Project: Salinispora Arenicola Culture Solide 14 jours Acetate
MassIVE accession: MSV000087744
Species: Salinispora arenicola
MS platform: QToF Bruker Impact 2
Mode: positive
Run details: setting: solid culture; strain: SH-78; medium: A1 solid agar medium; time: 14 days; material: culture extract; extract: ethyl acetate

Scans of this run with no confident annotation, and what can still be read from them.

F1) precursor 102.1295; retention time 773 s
peak_list = [(102.1277, 1000, "precursor"), (75.0994, 14), (74.0961, 228, "C4H12N+ loss of C2H4"), (73.0905, 14), (72.0801, 67, "C4H10N+ loss of C2H6"), (59.0601, 299), (58.0651, 558, "C3H8N+ loss of C3H8"), (58.0446, 18), (46.0651, 96, "C2H8N+ loss of C4H8")]
-> [M+H]+ of C6H15N, probably Triethylamine, CCN(CC)CC. Likely class: Organonitrogen compounds.
Candidates for C6H15N [M+H]+, with the chance of each: Triethylamine, CCN(CC)CC, p=0.82 | not listed, p=0.18

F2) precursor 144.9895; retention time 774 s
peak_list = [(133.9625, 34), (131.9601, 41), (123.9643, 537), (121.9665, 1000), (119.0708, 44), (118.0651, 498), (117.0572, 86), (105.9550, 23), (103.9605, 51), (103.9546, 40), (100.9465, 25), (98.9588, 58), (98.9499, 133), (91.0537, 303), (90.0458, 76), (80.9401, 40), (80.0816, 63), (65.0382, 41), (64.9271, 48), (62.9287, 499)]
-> Reads as inorganic or metal-containing ion. This scan alone may not settle the call.

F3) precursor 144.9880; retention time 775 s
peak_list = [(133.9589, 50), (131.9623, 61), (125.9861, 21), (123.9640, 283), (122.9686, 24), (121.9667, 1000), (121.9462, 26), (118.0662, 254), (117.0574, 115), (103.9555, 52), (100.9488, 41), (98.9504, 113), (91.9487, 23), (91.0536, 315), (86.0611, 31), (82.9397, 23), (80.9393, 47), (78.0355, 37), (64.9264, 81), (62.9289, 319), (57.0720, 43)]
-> Reads as inorganic or metal-containing ion. This scan alone may not settle the call.

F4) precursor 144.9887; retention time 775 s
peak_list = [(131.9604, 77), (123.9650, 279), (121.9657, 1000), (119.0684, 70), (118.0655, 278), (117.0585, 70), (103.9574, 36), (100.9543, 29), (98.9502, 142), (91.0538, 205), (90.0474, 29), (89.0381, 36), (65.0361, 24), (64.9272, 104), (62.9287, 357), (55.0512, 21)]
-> Reads as inorganic or metal-containing ion. This scan alone may not settle the call.

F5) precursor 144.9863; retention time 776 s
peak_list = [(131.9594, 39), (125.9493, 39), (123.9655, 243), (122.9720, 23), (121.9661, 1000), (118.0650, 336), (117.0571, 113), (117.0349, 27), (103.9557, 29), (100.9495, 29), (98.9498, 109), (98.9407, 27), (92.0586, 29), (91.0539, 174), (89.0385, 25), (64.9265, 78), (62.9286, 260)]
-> Reads as inorganic or metal-containing ion. This scan alone may not settle the call.

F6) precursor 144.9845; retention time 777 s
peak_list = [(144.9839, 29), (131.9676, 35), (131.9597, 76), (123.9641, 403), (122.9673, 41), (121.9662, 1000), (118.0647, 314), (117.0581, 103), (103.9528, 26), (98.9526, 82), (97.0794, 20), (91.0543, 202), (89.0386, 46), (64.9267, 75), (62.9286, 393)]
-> Reads as inorganic or metal-containing ion.

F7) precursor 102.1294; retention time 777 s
peak_list = [(102.1277, 1000, "precursor"), (75.0993, 16), (74.0961, 316, "C4H12N+ loss of C2H4"), (73.0846, 21), (72.0807, 81, "C4H10N+ loss of C2H6"), (59.0601, 388), (58.0649, 523, "C3H8N+ loss of C3H8"), (46.0652, 103, "C2H8N+ loss of C4H8"), (45.0530, 13)]
-> [M+H]+ of C6H15N, probably Triethylamine, CCN(CC)CC.
Candidates for C6H15N [M+H]+, with the chance of each: Triethylamine, CCN(CC)CC, p=0.82 | not listed, p=0.18

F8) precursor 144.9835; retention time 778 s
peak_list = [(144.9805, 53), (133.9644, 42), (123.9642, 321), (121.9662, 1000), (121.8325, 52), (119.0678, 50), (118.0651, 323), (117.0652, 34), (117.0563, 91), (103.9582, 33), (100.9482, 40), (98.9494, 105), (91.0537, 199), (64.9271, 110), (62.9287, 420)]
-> Reads as inorganic or metal-containing ion.
